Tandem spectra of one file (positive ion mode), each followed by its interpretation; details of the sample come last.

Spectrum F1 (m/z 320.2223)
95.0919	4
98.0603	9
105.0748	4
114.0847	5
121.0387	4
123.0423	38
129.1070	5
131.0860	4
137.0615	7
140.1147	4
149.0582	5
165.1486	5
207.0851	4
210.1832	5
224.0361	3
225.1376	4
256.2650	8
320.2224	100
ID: Ion formula probably C19H30NO3+. Elutes at 294 s.

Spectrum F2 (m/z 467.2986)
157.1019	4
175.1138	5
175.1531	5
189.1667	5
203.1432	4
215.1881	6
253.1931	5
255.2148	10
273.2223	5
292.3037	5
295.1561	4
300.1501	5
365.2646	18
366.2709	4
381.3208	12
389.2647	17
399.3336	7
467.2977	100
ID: Low-mass fragments fit 157.1019 C12H13+. Elutes at 298 s.

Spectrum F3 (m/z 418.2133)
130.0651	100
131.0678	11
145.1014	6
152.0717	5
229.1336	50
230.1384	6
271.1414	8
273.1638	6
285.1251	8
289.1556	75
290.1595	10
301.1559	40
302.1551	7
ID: C25H28N3O3+; most likely C25H27N3O3 as [M+H]+. No structure assigned. Estimated probability 0.86. Elutes at 300 s.
Peak formulas, by exact mass: 130.0651 = C9H8N+ | 145.1014 = C11H13+ | 152.0717 = C8H10NO2+ | 229.1336 = C14H17N2O+ | 273.1638 = C21H21+ | 289.1556 = C16H21N2O3+ | 301.1559 = C17H21N2O3+ | 302.1551 = C21H20NO+

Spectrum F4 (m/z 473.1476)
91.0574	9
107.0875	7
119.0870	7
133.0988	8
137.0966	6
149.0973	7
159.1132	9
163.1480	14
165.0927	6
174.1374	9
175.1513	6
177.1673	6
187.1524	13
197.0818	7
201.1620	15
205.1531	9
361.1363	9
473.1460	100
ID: The ion is C22H27ClN2NaO6+. Another ion of the same compound would help confirm this. Elutes at 303 s.

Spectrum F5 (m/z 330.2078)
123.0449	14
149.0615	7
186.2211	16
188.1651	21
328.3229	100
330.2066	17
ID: Ion formula probably C20H28NO3+. This scan alone may not settle the call. Some main peaks are unassigned, so the spectrum may be mixed. Elutes at 304 s.

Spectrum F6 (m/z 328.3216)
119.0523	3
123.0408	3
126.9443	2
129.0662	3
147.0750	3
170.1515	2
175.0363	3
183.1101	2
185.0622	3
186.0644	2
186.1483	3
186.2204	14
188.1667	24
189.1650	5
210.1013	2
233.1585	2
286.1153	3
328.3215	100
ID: Ion formula probably C20H42NO2+. Elutes at 305 s.

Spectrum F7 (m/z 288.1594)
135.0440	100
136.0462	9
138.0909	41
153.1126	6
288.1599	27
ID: Tentatively Piperanine, O=C(C=CCCc1ccc2c(c1)OCO2)N1CCCCC1 (C17H21NO3, [M+H]+). Class: Benzodioxoles. Estimated probability 0.68. Elutes at 306 s.
Peak formulas, by exact mass: 135.0440 = C8H7O2+ | 138.0909 = C8H12NO+ | 288.1599 = C17H22NO3+ precursor
Possible structures for C17H21NO3 [M+H]+ (probability): Piperanine, O=C(C=CCCc1ccc2c(c1)OCO2)N1CCCCC1: 0.68 | something else: 0.32

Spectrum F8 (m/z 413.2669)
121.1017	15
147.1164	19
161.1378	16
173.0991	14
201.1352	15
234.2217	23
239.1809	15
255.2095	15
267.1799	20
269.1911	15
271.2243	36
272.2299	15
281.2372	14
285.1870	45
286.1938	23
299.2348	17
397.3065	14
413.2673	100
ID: Ion formula probably C24H38NaO4+. Elutes at 308 s.

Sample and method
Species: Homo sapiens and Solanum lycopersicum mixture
Acquired on: maXis
Run details: serum percent: 0; extract: 70/30 methanol/water, SPE Oasis HLB; material: mixture of human serum (NIST SRM 1950), human fecal extracts and tomato seedling extract
Title: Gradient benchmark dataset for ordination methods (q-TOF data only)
